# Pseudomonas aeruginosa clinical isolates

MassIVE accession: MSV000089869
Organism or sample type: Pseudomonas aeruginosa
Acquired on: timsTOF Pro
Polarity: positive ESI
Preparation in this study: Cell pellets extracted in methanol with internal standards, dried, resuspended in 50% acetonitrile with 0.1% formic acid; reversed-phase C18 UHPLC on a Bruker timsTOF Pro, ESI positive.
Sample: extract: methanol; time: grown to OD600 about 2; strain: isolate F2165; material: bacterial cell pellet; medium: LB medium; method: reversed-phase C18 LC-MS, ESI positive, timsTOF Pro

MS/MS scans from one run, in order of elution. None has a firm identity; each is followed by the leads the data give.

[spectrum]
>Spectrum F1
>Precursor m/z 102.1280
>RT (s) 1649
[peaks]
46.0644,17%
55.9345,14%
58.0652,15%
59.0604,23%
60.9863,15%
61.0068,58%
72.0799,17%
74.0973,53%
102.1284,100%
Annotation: Likely formula C6H15N ([M+H]+, ion C6H16N+).

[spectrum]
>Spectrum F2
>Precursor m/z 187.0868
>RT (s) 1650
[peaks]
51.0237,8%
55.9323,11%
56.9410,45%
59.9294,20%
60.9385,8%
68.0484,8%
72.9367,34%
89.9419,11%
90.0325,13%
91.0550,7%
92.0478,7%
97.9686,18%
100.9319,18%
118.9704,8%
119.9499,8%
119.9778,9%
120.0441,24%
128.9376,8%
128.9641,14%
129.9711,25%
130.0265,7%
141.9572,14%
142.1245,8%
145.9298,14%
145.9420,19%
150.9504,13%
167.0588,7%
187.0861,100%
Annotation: Fragments with one fitting formula: 91.0550 C7H7+, 51.0237 C4H3+. No formula scored well. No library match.

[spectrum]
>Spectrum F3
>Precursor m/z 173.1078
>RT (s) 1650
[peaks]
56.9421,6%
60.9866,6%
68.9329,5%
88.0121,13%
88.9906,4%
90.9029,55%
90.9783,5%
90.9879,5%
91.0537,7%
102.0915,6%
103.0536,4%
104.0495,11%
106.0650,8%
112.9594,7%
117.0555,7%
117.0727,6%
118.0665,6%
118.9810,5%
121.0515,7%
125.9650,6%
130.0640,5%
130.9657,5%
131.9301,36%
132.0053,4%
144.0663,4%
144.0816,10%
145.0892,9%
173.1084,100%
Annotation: Best ion formula, uncertain: C11H13N2+. A better scan would help confirm this.

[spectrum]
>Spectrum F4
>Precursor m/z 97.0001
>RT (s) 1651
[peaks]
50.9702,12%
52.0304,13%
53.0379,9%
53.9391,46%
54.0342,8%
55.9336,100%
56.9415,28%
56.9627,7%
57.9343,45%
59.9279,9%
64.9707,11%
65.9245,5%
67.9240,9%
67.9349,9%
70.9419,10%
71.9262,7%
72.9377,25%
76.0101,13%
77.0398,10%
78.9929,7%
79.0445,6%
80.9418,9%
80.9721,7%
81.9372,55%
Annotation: Likely inorganic or metal-containing ion. Confidence 0.80.

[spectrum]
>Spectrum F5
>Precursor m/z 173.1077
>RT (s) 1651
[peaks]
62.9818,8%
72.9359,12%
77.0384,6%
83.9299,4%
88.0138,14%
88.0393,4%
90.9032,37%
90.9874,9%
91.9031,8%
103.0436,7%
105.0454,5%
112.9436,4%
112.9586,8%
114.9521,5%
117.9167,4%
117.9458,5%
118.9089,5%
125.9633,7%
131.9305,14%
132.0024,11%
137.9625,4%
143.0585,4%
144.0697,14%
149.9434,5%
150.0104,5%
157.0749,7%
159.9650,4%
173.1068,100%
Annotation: Best ion formula, uncertain: C11H13N2+. A better scan would help confirm this. Much of the strong signal is not assigned to this ion.

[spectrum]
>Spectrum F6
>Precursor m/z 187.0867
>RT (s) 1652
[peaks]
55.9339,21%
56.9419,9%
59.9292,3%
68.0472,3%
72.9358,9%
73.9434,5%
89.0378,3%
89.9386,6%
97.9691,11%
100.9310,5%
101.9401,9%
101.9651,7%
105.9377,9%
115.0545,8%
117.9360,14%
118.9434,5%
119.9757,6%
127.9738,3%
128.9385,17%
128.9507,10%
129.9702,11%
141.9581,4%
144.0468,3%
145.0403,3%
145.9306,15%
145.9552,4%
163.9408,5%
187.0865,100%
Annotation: Best ion formula, uncertain: C11H11N2O+.

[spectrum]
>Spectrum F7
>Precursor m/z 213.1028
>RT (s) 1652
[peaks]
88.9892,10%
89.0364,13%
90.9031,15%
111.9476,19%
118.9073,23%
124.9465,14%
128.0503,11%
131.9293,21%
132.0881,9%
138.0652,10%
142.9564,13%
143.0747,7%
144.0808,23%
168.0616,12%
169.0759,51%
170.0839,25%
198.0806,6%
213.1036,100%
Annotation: Likely formula C13H12N2O ([M+H]+, ion C13H13N2O+).

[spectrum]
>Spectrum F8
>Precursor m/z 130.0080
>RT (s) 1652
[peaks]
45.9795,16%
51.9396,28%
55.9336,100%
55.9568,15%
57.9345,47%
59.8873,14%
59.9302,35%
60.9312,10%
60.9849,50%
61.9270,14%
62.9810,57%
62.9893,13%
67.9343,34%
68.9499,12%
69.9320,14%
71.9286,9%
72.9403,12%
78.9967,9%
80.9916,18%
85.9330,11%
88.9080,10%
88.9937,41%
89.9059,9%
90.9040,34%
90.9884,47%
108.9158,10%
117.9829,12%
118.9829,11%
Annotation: Likely inorganic or metal-containing ion. Confidence 0.80.

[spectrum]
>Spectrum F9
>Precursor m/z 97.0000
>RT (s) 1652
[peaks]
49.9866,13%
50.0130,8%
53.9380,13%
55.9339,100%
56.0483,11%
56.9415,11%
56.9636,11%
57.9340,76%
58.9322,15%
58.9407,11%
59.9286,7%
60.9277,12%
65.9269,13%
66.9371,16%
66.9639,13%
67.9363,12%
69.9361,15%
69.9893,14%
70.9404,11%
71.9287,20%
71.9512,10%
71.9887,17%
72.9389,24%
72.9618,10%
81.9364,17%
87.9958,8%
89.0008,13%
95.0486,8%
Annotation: Likely inorganic or metal-containing ion. Confidence 0.80.

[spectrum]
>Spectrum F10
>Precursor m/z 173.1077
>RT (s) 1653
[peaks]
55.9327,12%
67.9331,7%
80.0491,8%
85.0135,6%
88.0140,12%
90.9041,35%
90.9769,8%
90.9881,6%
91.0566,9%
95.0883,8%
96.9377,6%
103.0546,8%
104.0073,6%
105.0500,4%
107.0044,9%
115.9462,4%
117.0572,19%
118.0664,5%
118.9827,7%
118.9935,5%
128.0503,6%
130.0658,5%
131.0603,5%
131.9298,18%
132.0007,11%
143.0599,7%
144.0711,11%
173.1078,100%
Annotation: Best ion formula, uncertain: C11H13N2+.

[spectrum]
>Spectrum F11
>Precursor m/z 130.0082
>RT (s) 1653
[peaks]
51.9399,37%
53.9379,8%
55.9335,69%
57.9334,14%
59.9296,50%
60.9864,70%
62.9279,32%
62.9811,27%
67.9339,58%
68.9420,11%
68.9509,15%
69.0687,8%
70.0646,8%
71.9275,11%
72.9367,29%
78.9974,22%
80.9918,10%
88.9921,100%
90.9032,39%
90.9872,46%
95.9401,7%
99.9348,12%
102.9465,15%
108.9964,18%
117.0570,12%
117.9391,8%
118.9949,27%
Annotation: Likely inorganic or metal-containing ion. A better scan would help confirm this. Confidence 0.78.

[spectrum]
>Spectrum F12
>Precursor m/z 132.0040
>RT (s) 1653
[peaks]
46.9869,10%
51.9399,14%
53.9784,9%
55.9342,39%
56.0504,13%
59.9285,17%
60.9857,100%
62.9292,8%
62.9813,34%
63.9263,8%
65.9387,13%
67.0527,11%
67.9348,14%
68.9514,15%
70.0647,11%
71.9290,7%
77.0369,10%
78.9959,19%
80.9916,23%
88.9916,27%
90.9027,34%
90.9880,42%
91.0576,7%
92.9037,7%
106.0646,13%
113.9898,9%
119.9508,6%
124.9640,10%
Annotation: No formula scored well. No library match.

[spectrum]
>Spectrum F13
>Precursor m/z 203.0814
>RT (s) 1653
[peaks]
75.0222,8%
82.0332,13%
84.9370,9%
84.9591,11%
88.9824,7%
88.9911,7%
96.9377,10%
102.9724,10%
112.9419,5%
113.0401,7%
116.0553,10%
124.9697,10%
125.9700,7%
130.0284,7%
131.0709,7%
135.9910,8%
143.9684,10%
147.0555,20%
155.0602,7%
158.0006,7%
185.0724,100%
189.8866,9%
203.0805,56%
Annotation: Likely formula C11H10N2O2 ([M+H]+, ion C11H11N2O2+).

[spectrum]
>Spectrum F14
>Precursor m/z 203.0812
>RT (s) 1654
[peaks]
67.0425,9%
71.9290,6%
82.0298,10% "C4H4NO+ (loss of C7H7NO)"
102.0341,9% "C7H4N+ (loss of C4H7NO2)"
117.9354,9%
130.0463,10%
130.0663,14%
133.0754,9% "C8H9N2+ (loss of C3H2O2)"
142.0631,8%
143.0765,6%
145.9855,5%
153.9492,7%
155.0595,9%
156.0670,5%
158.0620,12%
158.1411,6%
185.0707,100% "C11H9N2O+ (loss of H2O)"
203.0797,6% "C11H11N2O2+ (precursor)"
Annotation: Likely Vasicinone, O=c1c2ccccc2nc2n1CCC2O (C11H10N2O2, [M+H]+). Confidence 0.84.
Possible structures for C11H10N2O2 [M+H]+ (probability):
- Vasicinone, O=c1c2ccccc2nc2n1CCC2O: 0.84
- other: 0.16

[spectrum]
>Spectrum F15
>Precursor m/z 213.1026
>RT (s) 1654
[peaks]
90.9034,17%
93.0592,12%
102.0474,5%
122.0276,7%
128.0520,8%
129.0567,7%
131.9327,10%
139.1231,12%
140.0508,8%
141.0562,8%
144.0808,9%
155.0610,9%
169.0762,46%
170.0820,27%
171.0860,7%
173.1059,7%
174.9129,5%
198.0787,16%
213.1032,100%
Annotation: Tentatively Harmine, COc1ccc2c(c1)[nH]c1c(C)nccc12 or a related isomer (C13H12N2O, [M+H]+).

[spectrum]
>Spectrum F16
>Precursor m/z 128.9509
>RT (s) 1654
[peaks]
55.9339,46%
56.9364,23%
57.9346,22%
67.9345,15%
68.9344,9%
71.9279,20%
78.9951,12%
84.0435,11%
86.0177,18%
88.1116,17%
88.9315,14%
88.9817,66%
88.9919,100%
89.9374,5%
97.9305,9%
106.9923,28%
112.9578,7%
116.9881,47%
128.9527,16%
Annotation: Likely inorganic or metal-containing ion. Confidence 0.65.

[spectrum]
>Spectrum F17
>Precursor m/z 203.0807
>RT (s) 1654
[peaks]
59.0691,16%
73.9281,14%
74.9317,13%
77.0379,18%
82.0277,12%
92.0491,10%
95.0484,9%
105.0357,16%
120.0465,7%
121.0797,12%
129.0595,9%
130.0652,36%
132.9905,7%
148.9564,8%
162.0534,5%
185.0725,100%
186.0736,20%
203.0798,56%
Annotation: Fragments with one fitting formula: 130.0652 C9H8N+, 92.0491 C6H6N+. No formula scored well. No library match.

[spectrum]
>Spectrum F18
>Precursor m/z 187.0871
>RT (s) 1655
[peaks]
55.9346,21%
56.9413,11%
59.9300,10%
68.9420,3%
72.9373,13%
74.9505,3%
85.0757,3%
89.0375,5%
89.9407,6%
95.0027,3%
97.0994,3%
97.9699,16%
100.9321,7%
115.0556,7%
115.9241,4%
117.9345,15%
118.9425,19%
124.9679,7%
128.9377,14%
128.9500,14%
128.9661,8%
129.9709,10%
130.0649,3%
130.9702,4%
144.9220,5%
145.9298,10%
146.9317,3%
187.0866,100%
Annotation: Fragments with one fitting formula: 130.0649 C9H8N+. No formula scored well. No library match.

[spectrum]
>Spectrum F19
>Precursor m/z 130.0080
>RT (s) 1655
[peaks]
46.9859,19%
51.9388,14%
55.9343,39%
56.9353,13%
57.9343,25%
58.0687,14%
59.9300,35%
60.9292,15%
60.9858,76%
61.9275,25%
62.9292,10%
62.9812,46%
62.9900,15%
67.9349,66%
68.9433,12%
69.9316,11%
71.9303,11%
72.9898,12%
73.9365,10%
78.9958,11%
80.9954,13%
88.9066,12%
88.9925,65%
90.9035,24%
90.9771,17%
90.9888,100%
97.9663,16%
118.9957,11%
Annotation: Likely inorganic or metal-containing ion. A better scan would help confirm this. Confidence 0.78.
